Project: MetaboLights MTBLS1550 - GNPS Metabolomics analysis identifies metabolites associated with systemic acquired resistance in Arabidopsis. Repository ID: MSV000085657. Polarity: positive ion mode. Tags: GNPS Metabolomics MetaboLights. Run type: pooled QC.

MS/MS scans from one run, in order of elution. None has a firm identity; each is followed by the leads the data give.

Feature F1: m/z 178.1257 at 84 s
**above 33% of base peak** 55.0550 [C4H7+], 95.0859 [C7H11+ loss of CH9NOS], 107.0858, 114.1280 [C7H16N+ loss of CH4OS], 121.1014, 178.1257 [C8H20NOS+ precursor]
**8-33%** 69.0705 [C5H9+], 93.0702 [C7H9+ loss of CH11NOS], 97.1016 [C7H13+ loss of CH7NOS], 161.0990 [C8H17OS+ loss of NH3]
Interpretation: Tentative composition C8H20NOS+. Confidence 0.52.

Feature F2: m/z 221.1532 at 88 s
**above 33% of base peak** 57.0707 [C4H9+], 111.0806 [C7H11O+], 121.0650 [C8H9O+], 158.0599, 175.0865, 175.1476 [C13H19+ loss of CH2O2], 193.1587 [C13H21O+ loss of CO], 221.1532 [C14H21O2+ precursor]
**8-33%** 130.0652, 165.0910 [C10H13O2+ loss of C4H8]
Interpretation: Tentative composition C14H21O2+. Confidence 0.56.

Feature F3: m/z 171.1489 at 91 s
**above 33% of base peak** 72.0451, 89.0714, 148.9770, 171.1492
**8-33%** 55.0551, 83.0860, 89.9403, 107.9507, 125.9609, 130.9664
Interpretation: Tentative composition C9H19N2O+.

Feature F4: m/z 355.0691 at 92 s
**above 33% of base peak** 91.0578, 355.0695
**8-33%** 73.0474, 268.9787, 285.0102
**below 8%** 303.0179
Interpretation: Reads as siloxane background ion. Confidence 0.95.

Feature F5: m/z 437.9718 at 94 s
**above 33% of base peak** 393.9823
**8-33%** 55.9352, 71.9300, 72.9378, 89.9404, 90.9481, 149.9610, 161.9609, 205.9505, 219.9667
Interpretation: Reads as inorganic or metal-containing ion. Confidence 0.80.

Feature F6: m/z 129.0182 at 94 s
**above 33% of base peak** 68.9978 [C3HO2+ loss of C2H4O2], 84.0449
**8-33%** 88.0761, 129.0184 [C5H5O4+ precursor]
**below 8%** 55.0551, 55.9352, 83.0861, 84.0813, 87.0082 [C3H3O3+ loss of C2H2O]
Interpretation: Tentative composition C5H5O4+. Possibly formed in the source. Confidence 0.63.

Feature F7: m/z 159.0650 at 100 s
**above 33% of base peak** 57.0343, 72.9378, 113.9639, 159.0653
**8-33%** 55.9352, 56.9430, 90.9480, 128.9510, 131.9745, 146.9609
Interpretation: Ion formula C7H11O4+; adduct and structure open. A better scan would help confirm this. Much of the strong signal is not assigned to this ion.

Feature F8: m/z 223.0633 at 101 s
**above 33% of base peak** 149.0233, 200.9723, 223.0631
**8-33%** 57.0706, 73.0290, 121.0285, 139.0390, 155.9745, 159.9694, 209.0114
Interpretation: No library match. Formula: undetermined. Small ions: 73.0290 C3H5O2+.

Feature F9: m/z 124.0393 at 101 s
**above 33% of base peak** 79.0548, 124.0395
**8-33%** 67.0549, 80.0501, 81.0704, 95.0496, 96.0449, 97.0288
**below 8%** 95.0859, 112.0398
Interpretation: Tentative composition C6H6NO2+. This spectrum alone may not be enough to confirm it.

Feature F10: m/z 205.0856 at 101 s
**above 33% of base peak** 149.0233 [C8H5O3+ loss of C4H8]
**8-33%** 57.0707 [C4H9+], 60.0452, 87.0446 [C4H7O2+]
**below 8%** 121.0286 [C7H5O2+ loss of C5H8O], 121.1014 [C9H13+ loss of C3O3]
Interpretation: [M+H-H2O]+ of C12H14O4; probably Monobutyl phthalate, CCCCOC(=O)c1ccccc1C(=O)O or a near isomer. Confidence 0.79.
Candidates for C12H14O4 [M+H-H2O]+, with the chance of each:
Monobutyl phthalate, CCCCOC(=O)c1ccccc1C(=O)O 33%
not listed 67%

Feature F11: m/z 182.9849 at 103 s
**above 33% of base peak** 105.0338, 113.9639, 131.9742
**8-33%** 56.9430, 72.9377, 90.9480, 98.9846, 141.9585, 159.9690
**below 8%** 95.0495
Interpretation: Reads as inorganic or metal-containing ion. Confidence 0.80.

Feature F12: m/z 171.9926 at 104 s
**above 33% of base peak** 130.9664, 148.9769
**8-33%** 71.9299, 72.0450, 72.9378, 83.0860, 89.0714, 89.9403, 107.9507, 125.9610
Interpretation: Reads as inorganic or metal-containing ion. Confidence 0.80.

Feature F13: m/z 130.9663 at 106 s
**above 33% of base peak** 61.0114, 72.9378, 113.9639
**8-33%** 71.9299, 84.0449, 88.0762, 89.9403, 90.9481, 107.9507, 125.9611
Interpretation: Reads as inorganic or metal-containing ion. Confidence 0.80.

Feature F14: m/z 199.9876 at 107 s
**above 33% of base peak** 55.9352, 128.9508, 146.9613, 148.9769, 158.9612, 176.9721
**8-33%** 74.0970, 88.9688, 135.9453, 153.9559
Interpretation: Reads as inorganic or metal-containing ion. Confidence 0.80.

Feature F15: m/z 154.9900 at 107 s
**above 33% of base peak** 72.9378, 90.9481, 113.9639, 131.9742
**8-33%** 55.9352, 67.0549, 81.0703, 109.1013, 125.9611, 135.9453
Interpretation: Reads as inorganic or metal-containing ion. Confidence 0.80.
